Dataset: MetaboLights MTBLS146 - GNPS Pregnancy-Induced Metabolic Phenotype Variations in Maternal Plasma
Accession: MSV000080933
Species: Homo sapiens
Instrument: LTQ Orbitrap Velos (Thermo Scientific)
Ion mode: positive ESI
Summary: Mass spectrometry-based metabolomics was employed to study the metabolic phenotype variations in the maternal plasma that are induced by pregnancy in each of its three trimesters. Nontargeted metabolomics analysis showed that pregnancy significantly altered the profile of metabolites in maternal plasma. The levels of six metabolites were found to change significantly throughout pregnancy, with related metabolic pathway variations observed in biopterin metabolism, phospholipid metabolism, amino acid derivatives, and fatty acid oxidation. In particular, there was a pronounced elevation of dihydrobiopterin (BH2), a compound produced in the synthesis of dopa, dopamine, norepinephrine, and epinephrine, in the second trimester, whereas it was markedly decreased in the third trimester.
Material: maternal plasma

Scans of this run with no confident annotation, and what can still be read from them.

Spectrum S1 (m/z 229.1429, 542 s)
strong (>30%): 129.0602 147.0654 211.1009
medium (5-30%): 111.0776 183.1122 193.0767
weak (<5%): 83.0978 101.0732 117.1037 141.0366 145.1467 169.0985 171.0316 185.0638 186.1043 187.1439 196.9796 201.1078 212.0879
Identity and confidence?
Tentative composition C12H21O4+. A better scan would help confirm this. Much of the strong signal is not assigned to this ion.

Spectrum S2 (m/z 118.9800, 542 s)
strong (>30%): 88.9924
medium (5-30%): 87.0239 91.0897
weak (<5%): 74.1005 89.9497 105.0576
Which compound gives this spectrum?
Likely inorganic or metal-containing ion. A better scan would help confirm this. Confidence 0.78.

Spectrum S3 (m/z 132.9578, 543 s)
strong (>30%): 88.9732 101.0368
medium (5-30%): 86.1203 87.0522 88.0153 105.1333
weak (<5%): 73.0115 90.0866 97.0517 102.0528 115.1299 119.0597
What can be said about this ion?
Likely inorganic or metal-containing ion. A better scan would help confirm this. Confidence 0.72.

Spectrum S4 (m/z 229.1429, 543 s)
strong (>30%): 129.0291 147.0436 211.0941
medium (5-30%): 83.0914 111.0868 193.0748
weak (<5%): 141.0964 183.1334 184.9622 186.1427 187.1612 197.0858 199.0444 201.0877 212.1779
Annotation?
Tentative composition C12H21O4+. A better scan would help confirm this. Much of the strong signal is not assigned to this ion.

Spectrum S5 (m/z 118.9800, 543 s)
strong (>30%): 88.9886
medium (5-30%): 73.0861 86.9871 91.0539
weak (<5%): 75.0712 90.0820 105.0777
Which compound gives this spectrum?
Likely inorganic or metal-containing ion. A better scan would help confirm this. Confidence 0.78.

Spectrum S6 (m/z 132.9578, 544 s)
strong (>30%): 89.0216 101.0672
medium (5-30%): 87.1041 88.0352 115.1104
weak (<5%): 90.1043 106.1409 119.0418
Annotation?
Likely inorganic or metal-containing ion. A better scan would help confirm this. Confidence 0.71.

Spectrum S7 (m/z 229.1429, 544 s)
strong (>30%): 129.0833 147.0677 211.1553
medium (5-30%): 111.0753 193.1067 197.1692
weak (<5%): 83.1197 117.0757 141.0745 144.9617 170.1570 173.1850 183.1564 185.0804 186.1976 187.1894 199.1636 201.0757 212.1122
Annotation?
Tentative composition C12H21O4+. A better scan would help confirm this. Much of the strong signal is not assigned to this ion.

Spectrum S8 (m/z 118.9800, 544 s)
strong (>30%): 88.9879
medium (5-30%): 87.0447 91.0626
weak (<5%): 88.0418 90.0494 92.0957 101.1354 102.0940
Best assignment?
Likely inorganic or metal-containing ion. A better scan would help confirm this. Confidence 0.78.

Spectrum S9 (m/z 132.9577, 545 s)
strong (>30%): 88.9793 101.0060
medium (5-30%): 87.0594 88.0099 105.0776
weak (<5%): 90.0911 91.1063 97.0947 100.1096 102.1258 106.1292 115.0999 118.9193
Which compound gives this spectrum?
Likely inorganic or metal-containing ion. A better scan would help confirm this. Confidence 0.68.

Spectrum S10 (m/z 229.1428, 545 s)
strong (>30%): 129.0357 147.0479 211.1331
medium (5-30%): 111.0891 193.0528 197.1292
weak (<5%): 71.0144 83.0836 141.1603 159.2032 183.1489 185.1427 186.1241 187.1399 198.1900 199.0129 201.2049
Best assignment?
C12H21O4+; most likely C12H20O4 as [M+H]+. No structure assigned. A better scan would help confirm this. Confidence 0.71.
Annotated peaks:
- 211.1331: C12H19O3+ (loss of H2O)

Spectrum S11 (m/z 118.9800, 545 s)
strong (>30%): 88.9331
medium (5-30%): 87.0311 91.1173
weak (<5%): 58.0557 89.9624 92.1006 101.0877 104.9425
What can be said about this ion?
Likely inorganic or metal-containing ion. A better scan would help confirm this. Confidence 0.78.

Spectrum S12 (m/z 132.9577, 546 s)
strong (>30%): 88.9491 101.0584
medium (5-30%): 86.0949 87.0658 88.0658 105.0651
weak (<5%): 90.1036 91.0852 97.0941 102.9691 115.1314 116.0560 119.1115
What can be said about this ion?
Likely inorganic or metal-containing ion. A better scan would help confirm this. Confidence 0.64.

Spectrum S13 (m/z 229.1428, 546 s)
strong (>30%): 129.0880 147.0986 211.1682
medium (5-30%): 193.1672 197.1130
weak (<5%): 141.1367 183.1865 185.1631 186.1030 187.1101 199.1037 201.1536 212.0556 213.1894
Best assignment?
Tentative composition C12H21O4+. A better scan would help confirm this. Much of the strong signal is not assigned to this ion.

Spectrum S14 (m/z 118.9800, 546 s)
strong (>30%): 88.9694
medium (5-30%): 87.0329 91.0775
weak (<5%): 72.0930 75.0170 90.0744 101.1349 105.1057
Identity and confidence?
Likely inorganic or metal-containing ion. A better scan would help confirm this. Confidence 0.78.

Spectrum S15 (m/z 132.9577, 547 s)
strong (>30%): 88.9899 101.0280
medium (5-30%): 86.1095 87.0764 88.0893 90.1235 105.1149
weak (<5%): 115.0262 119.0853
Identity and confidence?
Likely inorganic or metal-containing ion. A better scan would help confirm this. Confidence 0.78.

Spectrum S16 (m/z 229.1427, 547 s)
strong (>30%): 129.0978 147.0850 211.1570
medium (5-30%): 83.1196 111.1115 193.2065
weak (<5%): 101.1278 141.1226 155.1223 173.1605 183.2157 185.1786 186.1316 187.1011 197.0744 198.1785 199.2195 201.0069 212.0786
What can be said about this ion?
Tentative composition C12H21O4+. A better scan would help confirm this. Much of the strong signal is not assigned to this ion.

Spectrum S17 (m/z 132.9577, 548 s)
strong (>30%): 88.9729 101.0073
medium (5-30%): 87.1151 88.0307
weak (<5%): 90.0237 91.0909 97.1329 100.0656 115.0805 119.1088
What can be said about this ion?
Likely inorganic or metal-containing ion. A better scan would help confirm this. Confidence 0.71.

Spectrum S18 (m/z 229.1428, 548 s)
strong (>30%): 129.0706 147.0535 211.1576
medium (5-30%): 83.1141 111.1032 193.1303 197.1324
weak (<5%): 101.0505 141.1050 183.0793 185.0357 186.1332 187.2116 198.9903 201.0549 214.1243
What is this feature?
Composition C12H21O4+; not identified further. A better scan would help confirm this. Much of the strong signal is not assigned to this ion.

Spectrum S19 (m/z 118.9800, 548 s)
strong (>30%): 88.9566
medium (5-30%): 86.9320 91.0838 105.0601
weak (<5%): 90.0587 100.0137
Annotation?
Likely inorganic or metal-containing ion. A better scan would help confirm this. Confidence 0.78.
